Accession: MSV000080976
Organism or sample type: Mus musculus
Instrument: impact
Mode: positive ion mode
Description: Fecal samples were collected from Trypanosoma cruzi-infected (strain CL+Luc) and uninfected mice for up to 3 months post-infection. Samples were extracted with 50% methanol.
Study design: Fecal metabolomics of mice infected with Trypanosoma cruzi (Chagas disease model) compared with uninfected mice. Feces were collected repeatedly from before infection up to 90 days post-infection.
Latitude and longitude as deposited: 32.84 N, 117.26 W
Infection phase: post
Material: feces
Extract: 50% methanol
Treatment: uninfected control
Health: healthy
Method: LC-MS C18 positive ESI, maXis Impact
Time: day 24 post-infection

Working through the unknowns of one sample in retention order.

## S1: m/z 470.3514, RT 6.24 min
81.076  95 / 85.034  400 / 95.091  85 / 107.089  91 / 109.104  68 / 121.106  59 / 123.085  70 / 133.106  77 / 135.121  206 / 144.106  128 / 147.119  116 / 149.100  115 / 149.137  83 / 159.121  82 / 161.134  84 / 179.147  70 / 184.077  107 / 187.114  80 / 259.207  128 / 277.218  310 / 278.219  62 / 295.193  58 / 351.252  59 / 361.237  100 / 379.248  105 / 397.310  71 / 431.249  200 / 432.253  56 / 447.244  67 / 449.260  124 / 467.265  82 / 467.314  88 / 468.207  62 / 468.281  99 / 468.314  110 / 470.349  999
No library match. Formula: undetermined.

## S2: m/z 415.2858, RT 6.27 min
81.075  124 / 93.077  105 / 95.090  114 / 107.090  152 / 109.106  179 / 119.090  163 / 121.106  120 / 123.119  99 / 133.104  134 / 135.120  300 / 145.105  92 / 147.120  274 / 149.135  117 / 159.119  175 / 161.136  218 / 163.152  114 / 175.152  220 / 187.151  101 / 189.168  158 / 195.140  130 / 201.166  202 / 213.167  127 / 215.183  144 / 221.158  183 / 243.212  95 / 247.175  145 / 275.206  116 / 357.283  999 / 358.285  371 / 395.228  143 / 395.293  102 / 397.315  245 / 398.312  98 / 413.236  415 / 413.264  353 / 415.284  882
Composition C24H40NaO4+; not identified further. This scan alone may not settle the call. Some main peaks are unassigned, so the spectrum may be mixed.

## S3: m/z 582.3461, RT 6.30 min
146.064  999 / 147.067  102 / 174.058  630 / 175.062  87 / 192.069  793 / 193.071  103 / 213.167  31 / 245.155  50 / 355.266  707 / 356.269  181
Composition C34H48NO7+; not identified further. This scan alone may not settle the call. Some main peaks are unassigned, so the spectrum may be mixed.

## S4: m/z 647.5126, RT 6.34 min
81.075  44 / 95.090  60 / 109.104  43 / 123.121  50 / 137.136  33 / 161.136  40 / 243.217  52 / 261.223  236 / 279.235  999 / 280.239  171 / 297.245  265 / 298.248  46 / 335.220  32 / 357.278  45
Tentative composition C36H71O9+.
Assigned peaks: m/z 261.223 C18H29O+; m/z 279.235 C18H31O2+; m/z 297.245 C18H33O3+

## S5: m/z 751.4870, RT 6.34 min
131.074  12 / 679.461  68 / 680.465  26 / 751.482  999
Tentative composition C36H72NaO14+. This ion alone may not settle the call.

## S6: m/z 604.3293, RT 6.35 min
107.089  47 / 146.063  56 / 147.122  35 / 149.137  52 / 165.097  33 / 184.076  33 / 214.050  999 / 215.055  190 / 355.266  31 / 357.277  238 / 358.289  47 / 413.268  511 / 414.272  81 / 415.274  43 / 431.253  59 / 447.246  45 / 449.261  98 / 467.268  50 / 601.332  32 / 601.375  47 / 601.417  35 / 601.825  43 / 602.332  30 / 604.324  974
Tentative composition C34H47NNaO7+.
Structure candidates for C34H47NO7 [M+Na]+, most likely first: CC(CCC(=O)O)C1CCC2C3C(O)CC4CC(OC(=O)CC5C(=O)Nc6ccccc65)CCC4(C)C3CC(O)C12C (in silico), p=0.23; other, p=0.77
Assigned peaks: m/z 357.277 C22H38NaO2+; m/z 604.324 precursor

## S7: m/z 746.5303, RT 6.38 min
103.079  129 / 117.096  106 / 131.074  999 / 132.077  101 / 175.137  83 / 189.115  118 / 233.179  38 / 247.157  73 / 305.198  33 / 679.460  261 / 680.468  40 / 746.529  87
Tentative composition C36H76NO14+.
Assigned peaks: m/z 247.157 C12H23O5+; m/z 746.529 precursor

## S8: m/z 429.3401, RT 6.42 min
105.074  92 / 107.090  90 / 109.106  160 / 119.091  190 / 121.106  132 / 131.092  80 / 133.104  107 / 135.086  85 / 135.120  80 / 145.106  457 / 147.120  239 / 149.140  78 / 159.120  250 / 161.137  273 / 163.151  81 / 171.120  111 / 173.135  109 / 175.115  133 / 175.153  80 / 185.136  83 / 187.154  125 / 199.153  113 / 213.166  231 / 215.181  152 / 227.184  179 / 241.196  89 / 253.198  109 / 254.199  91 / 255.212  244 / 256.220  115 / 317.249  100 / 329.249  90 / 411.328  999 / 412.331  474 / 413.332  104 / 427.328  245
Composition C28H45O3+; not identified further. This scan alone may not settle the call. Some main peaks are unassigned, so the spectrum may be mixed.

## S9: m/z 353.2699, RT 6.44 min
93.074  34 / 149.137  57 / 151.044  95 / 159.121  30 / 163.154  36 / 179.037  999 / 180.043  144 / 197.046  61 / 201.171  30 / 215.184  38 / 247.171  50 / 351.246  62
Tentative composition C21H37O4+. This scan alone may not settle the call. Some main peaks are unassigned, so the spectrum may be mixed.

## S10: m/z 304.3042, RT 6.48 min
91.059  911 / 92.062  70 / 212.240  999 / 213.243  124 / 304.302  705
Tentative composition C21H38N+. This scan alone may not settle the call.

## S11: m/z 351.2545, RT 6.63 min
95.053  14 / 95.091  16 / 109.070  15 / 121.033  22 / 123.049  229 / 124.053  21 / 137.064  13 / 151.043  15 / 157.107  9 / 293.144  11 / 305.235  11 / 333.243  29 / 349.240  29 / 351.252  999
Tentative composition C19H36NaO4+. This ion alone may not settle the call.

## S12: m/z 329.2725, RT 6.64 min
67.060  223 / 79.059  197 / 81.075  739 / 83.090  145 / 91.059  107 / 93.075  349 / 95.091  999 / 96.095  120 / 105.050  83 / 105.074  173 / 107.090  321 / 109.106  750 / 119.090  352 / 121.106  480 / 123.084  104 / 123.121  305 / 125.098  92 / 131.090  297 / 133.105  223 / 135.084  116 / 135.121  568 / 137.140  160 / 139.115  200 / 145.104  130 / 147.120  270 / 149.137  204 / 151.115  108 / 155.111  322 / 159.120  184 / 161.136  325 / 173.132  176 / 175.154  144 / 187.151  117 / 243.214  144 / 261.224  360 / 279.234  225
Composition C19H37O4+; not identified further. Some main peaks are unassigned, so the spectrum may be mixed.

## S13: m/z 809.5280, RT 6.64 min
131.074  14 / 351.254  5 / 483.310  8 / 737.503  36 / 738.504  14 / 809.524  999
Likely formula C39H78O15 ([M+Na]+, ion C39H78NaO15+). This ion alone may not settle the call.

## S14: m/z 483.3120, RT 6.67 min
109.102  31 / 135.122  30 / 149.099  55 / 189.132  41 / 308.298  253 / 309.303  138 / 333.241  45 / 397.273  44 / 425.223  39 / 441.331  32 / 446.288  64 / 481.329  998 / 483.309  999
Composition C28H44NaO5+; not identified further. This ion alone may not settle the call.

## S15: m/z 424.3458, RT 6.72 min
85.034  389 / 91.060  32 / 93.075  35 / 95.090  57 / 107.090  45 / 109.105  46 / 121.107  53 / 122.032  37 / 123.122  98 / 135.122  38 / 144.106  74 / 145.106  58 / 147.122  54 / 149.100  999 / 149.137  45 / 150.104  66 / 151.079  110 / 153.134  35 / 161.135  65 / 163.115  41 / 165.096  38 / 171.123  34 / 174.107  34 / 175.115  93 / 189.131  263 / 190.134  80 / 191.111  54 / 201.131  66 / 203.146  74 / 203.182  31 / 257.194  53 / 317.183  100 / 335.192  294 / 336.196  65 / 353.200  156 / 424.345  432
Tentative composition C25H46NO4+. This scan alone may not settle the call. Some main peaks are unassigned, so the spectrum may be mixed.

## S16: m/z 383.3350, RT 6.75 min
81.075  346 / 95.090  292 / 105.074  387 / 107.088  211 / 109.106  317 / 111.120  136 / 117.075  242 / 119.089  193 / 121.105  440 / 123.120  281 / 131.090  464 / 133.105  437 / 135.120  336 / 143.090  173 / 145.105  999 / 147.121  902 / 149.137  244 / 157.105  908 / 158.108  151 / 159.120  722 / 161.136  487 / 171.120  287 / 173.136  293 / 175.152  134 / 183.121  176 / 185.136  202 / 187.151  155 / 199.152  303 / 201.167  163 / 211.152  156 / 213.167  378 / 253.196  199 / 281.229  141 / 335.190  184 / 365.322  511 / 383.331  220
Composition C27H43O+; not identified further. Some main peaks are unassigned, so the spectrum may be mixed.
